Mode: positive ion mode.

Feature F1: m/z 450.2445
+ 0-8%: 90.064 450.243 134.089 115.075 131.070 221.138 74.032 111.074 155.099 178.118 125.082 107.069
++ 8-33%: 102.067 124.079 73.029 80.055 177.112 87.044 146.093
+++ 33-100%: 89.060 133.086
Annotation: Low-mass fragments fit 133.086 C6H13O3+, 115.075 C6H11O2+, 89.060 C4H9O2+, 87.044 C4H7O2+, 73.029 C3H5O2+. Retention 236 s.

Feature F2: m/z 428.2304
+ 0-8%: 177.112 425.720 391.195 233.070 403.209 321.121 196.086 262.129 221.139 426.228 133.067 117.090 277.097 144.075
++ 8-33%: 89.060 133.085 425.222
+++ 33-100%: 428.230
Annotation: Low-mass fragments fit 133.085 C6H13O3+, 89.060 C4H9O2+. Retention 232 s.

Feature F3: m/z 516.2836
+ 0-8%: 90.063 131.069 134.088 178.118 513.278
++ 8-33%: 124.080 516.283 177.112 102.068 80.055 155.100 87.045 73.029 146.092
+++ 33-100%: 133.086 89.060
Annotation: [M+NH4]+ of C22H42O10S; a weak lead is CCCCCCCCCCCCOCCOCCOCCOC(=O)CC(C(=O)O)S(=O)(=O)O or something close to it. A better scan would help confirm this. (p = 0.63). Retention 244 s.
Structure candidates for C22H42O10S [M+NH4]+, most likely first: CCCCCCCCCCCCOCCOCCOCCOC(=O)CC(C(=O)O)S(=O)(=O)O 63%; not listed 37%
Peaks: m/z 73.029 C3H5O2+; m/z 87.045 C4H7O2+; m/z 89.060 C4H9O2+; m/z 131.069 C6H11O3+; m/z 133.086 C6H13O3+; m/z 177.112 C8H17O4+; m/z 516.283 C22H46NO10S+ precursor

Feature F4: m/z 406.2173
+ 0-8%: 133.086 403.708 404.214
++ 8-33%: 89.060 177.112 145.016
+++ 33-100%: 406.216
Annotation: Low-mass fragments fit 133.086 C6H13O3+, 89.060 C4H9O2+. Retention 229 s.

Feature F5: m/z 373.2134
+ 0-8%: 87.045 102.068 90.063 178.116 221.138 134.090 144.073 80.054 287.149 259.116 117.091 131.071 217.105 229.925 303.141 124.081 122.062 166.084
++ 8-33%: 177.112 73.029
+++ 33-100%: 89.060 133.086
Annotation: Probably not a sample metabolite as such: magnesium adduct ion, MgC17H35NO4S+. (p = 0.54). Retention 224 s.

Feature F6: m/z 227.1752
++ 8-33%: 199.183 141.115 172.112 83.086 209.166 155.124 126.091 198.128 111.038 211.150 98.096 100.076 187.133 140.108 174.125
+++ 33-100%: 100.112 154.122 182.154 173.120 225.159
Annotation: Tentatively 1,8-diazacyclotetradecane-2,7-dione, O=C1CCCCC(=O)NCCCCCCN1 (C12H22N2O2, [M+H]+). (p = 0.55). Retention 215 s.
Structure candidates for C12H22N2O2 [M+H]+, most likely first: 1,8-diazacyclotetradecane-2,7-dione, O=C1CCCCC(=O)NCCCCCCN1 55%; not listed 45%
Peaks: m/z 83.086 C6H11+; m/z 98.096 C6H12N+; m/z 100.076 C5H10NO+; m/z 100.112 C6H14N+; m/z 126.091 C7H12NO+; m/z 154.122 C9H16NO+ loss of C3H7NO; m/z 173.120 C12H15N+•; m/z 182.154 C11H20NO+ loss of CH3NO

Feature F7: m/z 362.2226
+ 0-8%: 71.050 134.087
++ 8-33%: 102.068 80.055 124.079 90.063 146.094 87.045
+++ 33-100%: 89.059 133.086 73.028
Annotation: Low-mass fragments fit 133.086 C6H13O3+, 89.059 C4H9O2+, 73.028 C3H5O2+. Retention 224 s.

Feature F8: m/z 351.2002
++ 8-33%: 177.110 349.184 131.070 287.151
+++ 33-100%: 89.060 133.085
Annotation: Low-mass fragments fit 131.070 C6H11O3+, 89.060 C4H9O2+. Retention 221 s.

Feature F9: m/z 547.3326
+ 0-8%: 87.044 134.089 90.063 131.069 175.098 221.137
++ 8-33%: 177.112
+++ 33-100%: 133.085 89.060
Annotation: Likely dodecaethylene glycol, OCCOCCOCCOCCOCCOCCOCCOCCOCCOCCOCCOCCO (C24H50O13, [M+H]+). Likely class: Organooxygen compounds. (p = 0.83). Retention 207 s.
Structure candidates for C24H50O13 [M+H]+, most likely first: dodecaethylene glycol, OCCOCCOCCOCCOCCOCCOCCOCCOCCOCCOCCOCCO 83%; not listed 17%
Peaks: m/z 87.044 C4H7O2+; m/z 89.060 C4H9O2+; m/z 131.069 C6H11O3+; m/z 133.085 C6H13O3+; m/z 177.112 C8H17O4+

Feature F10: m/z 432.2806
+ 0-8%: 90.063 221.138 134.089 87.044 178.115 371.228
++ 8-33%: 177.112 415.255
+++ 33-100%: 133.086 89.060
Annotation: Likely Nonaethylene glycol, OCCOCCOCCOCCOCCOCCOCCOCCOCCO (C18H38O10, [M+NH4]+). Likely class: Organooxygen compounds. (p = 0.88). Retention 188 s.
Structure candidates for C18H38O10 [M+NH4]+, most likely first: Nonaethylene glycol, OCCOCCOCCOCCOCCOCCOCCOCCOCCO 88%; not listed 12%
Peaks: m/z 89.060 C4H9O2+; m/z 133.086 C6H13O3+; m/z 177.112 C8H17O4+; m/z 221.138 C10H21O5+; m/z 415.255 C18H39O10+ loss of NH3

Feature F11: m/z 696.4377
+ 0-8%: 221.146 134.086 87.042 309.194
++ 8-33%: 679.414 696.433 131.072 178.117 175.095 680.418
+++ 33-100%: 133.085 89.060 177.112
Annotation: Likely HO-PEG15-OH, OCCOCCOCCOCCOCCOCCOCCOCCOCCOCCOCCOCCOCCOCCOCCO (C30H62O16, [M+NH4]+). Likely class: Organooxygen compounds. (p = 0.75). Retention 222 s.
Structure candidates for C30H62O16 [M+NH4]+, most likely first: HO-PEG15-OH, OCCOCCOCCOCCOCCOCCOCCOCCOCCOCCOCCOCCOCCOCCOCCO 75%; not listed 25%
Peaks: m/z 89.060 C4H9O2+; m/z 133.085 C6H13O3+; m/z 177.112 C8H17O4+; m/z 696.433 C30H66NO16+ precursor

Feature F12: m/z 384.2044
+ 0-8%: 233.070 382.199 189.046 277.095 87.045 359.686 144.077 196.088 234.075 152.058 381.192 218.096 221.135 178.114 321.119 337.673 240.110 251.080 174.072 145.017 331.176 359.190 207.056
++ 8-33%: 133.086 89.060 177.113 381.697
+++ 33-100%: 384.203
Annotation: Low-mass fragments fit 144.077 C5H10N3O2+, 133.086 C6H13O3+, 89.060 C4H9O2+. Retention 224 s.

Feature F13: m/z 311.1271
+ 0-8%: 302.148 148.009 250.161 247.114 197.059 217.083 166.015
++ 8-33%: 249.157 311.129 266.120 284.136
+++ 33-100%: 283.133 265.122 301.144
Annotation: Ion formula probably C19H19O4+. (p = 0.88). Retention 113 s.
Peaks: m/z 197.059 C13H9O2+; m/z 265.122 C18H17O2+ loss of CH2O2; m/z 283.133 C18H19O3+ loss of CO; m/z 311.129 C19H19O4+ precursor

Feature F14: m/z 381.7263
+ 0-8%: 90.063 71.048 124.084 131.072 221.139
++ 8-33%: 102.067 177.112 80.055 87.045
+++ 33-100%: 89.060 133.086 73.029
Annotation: Low-mass fragments fit 133.086 C6H13O3+, 89.060 C4H9O2+, 87.045 C4H7O2+, 73.029 C3H5O2+. Retention 226 s.

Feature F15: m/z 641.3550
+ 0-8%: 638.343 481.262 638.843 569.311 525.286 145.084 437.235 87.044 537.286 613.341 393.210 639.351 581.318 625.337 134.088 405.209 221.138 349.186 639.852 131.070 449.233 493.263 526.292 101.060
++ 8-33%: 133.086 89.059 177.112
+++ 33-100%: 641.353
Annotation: Low-mass fragments fit 133.086 C6H13O3+, 131.070 C6H11O3+, 89.059 C4H9O2+, 87.044 C4H7O2+. Retention 248 s.

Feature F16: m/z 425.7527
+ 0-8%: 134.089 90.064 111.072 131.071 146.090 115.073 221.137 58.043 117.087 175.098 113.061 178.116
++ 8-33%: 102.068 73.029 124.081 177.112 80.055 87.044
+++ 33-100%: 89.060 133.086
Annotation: Low-mass fragments fit 133.086 C6H13O3+, 89.060 C4H9O2+, 87.044 C4H7O2+. Retention 233 s.

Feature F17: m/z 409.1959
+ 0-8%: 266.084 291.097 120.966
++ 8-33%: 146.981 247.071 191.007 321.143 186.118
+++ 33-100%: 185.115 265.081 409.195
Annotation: Tentatively bis[2-(2-butoxyethoxy)ethyl] hydrogen phosphate, CCCCOCCOCCOP(=O)(O)OCCOCCOCCCC (C16H35O8P, [M+Na]+). Likely class: Organic phosphoric acids and derivatives. (p = 0.69). Retention 268 s.
Structure candidates for C16H35O8P [M+Na]+, most likely first: bis[2-(2-butoxyethoxy)ethyl] hydrogen phosphate, CCCCOCCOCCOP(=O)(O)OCCOCCOCCCC 69%; not listed 31%
Peaks: m/z 146.981 C2H5NaO4P+; m/z 185.115 C8H18NaO3+; m/z 191.007 C4H9NaO5P+; m/z 247.071 C8H17NaO5P+; m/z 265.081 C8H19NaO6P+; m/z 291.097 C10H21NaO6P+; m/z 321.143 C12H27NaO6P+ loss of C4H8O2; m/z 409.195 C16H35NaO8P+ precursor

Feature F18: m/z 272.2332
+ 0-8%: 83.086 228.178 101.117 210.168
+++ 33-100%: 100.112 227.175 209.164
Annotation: Neutral losses: C2H7N to 227.175. Low-mass fragments fit 100.112 C6H14N+. Retention 115 s.

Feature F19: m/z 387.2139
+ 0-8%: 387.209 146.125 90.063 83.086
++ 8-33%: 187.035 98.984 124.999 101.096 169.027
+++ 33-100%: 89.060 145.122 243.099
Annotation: Likely bis[2-(2-butoxyethoxy)ethyl] hydrogen phosphate, CCCCOCCOCCOP(=O)(O)OCCOCCOCCCC (C16H35O8P, [M+H]+). Likely class: Organic phosphoric acids and derivatives. (p = 0.70). Retention 266 s.
Structure candidates for C16H35O8P [M+H]+, most likely first: bis[2-(2-butoxyethoxy)ethyl] hydrogen phosphate, CCCCOCCOCCOP(=O)(O)OCCOCCOCCCC 70%; not listed 30%
Peaks: m/z 89.060 C4H9O2+; m/z 98.984 H4O4P+; m/z 101.096 C6H13O+; m/z 124.999 C2H6O4P+; m/z 145.122 C8H17O2+; m/z 169.027 C4H10O5P+; m/z 187.035 C4H12O6P+; m/z 243.099 C8H20O6P+

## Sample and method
Source given for the study: Marine Sediment
MS platform: impact
Material: marine reef sediment
Extract: 50% methanol
Method: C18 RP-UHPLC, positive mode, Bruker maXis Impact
Project: SEED Sediment Samples Dec 2018
Keywords: Marine Sediment, Reef, Soil
